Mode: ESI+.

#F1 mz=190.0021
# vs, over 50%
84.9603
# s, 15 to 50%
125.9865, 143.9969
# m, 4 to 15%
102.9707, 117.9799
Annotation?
Reads as inorganic or metal-containing ion. Observed at 2.7 min.

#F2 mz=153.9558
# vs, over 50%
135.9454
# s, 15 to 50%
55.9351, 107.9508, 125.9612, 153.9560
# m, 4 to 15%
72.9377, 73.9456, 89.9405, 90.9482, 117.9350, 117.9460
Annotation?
Reads as inorganic or metal-containing ion. Observed at 2.8 min.

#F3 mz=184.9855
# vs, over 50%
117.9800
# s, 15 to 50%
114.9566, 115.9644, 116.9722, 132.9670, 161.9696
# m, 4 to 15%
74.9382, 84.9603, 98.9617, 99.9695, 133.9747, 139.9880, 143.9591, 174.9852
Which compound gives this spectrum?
Reads as inorganic or metal-containing ion. Observed at 2.7 min.

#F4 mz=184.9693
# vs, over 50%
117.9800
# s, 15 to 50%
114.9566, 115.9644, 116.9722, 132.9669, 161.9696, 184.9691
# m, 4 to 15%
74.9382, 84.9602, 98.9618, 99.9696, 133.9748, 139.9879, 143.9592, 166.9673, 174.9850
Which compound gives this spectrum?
Reads as inorganic or metal-containing ion. Observed at 2.7 min.

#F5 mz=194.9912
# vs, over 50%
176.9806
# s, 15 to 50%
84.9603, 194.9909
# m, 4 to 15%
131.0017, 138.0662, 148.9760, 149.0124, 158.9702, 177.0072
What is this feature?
Reads as inorganic or metal-containing ion. Observed at 2.7 min.

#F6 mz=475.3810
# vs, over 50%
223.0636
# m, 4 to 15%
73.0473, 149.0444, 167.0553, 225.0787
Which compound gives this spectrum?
Reads as siloxane background ion. Observed at 2.8 min.

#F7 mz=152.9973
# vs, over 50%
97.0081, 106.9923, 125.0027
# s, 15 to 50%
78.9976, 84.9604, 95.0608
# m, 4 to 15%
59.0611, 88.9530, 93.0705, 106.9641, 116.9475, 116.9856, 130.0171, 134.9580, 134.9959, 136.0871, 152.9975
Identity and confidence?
Neutral losses: CO to 125.0027, CH2O2 to 106.9923, C2H2O3 to 78.9976. Observed at 2.8 min.

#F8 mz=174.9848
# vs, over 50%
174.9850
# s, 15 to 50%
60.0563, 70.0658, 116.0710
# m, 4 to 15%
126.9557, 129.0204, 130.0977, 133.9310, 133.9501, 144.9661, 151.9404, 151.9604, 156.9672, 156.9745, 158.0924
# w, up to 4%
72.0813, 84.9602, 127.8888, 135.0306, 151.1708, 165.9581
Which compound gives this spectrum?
Reads as inorganic or metal-containing ion. A better scan would help confirm this. Observed at 2.8 min.

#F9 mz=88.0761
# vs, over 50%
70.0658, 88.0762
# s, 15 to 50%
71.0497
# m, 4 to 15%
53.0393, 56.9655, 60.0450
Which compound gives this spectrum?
C4H10NO+; most likely C4H9NO as [M+H]+. No structure assigned. Observed at 2.8 min.
Candidates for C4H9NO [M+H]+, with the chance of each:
  12% 3-aminobut-3-en-2-ol, C=C(N)C(C)O
  4% 1-aminobut-3-en-1-ol, C=CCC(N)O
  4% 2-methylazetidin-2-ol, CC1(O)CCN1
  80% not listed
Peak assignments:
  53.0393 C4H5+ (H2O + NH3 lost)
  60.0450 C2H6NO+ (C2H4 lost)
  70.0658 C4H8N+ (H2O lost)
  71.0497 C4H7O+ (NH3 lost)
  88.0762 C4H10NO+ precursor

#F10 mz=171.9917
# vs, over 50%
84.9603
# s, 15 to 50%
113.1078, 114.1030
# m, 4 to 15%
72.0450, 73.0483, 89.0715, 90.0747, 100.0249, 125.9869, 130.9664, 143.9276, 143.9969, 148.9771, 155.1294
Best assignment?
Reads as inorganic or metal-containing ion. A better scan would help confirm this. Observed at 2.8 min.

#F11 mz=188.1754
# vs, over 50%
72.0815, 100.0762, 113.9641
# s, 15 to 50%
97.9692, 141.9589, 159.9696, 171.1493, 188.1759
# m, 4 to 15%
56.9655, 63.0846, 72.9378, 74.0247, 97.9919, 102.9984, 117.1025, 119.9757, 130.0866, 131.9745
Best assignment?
C9H22N3O+; most likely C9H21N3O as [M+H]+. No structure assigned. Some main peaks are unassigned, so the spectrum may be mixed. Observed at 2.8 min.

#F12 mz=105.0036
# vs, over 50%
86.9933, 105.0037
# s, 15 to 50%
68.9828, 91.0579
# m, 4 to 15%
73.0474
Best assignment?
Reads as magnesium adduct ion (MgCH5O4+). Observed at 2.7 min.

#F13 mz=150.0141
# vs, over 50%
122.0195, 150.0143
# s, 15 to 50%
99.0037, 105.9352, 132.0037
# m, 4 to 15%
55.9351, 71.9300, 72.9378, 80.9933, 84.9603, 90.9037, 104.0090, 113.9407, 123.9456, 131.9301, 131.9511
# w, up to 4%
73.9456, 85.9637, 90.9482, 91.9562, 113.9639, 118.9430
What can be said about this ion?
Neutral losses: H2O to 132.0037, CO to 122.0195, CH2O2 to 104.0090. Observed at 2.7 min.

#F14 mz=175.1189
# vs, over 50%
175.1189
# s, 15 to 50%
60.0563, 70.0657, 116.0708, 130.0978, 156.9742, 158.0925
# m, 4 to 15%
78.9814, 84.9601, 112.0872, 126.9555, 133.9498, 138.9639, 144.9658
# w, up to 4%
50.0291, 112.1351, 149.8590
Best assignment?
[M+H]+ of C6H14N4O2; best candidate, uncertain: Arginine, NC(N)=NCCCC(N)C(=O)O. Likely class: Carboxylic acids and derivatives. Observed at 2.8 min.
Candidates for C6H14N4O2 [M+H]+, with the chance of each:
  58% Arginine, NC(N)=NCCCC(N)C(=O)O
  42% not listed
Peak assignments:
  70.0657 C4H8N+
  112.0872 C5H10N3+ (CH5NO2 lost)
  116.0708 C5H10NO2+ (CH5N3 lost)
  130.0978 C5H12N3O+ (CH3NO lost)
  158.0925 C6H12N3O2+ (NH3 lost)
  175.1189 C6H15N4O2+ precursor

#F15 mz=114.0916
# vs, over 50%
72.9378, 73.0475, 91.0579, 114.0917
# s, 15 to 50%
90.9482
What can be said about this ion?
Best ion formula, uncertain: C6H12NO+. The call may need more than this one scan. Some main peaks are unassigned, so the spectrum may be mixed. Observed at 2.7 min.

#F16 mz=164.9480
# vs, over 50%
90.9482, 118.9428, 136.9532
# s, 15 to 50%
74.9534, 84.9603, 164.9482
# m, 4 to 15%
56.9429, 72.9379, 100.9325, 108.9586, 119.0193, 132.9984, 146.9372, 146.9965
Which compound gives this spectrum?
Reads as inorganic or metal-containing ion. Observed at 2.7 min.

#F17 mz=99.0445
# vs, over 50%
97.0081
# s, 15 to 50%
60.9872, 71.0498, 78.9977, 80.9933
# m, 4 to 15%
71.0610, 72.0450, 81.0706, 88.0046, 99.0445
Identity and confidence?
Best ion formula, uncertain: C5H7O2+. May be an in-source fragment. Observed at 2.8 min.

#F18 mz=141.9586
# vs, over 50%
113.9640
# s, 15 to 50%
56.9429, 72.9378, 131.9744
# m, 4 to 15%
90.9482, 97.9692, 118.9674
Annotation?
Reads as inorganic or metal-containing ion. Observed at 2.8 min.

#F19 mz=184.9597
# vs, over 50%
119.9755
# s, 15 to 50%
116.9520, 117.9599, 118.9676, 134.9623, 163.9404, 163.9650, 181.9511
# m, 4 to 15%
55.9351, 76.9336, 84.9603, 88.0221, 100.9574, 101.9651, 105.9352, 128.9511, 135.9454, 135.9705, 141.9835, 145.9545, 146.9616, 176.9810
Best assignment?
Reads as inorganic or metal-containing ion. Observed at 2.7 min.

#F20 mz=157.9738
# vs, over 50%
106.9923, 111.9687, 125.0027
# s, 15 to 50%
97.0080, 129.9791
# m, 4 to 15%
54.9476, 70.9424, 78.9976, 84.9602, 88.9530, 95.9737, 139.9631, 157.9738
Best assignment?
Neutral losses: CO to 129.9791, CH2O2 to 111.9687. Observed at 2.8 min.

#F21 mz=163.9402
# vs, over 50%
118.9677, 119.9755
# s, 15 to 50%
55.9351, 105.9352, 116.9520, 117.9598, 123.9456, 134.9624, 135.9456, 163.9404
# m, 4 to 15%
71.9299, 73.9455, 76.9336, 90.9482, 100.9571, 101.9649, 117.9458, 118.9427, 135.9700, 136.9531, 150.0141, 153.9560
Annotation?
Reads as inorganic or metal-containing ion. Observed at 2.7 min.

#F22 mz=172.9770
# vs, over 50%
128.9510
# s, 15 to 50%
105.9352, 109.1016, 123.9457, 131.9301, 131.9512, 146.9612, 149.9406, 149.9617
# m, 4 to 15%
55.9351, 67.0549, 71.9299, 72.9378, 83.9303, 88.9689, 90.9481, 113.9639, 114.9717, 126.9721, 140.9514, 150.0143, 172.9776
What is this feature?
Reads as inorganic or metal-containing ion. Observed at 2.8 min.

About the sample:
Mass spectrometer: Q Exactive
Run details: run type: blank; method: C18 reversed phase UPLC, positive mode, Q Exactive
Project: Massive Cotton pos gutcontent faeces
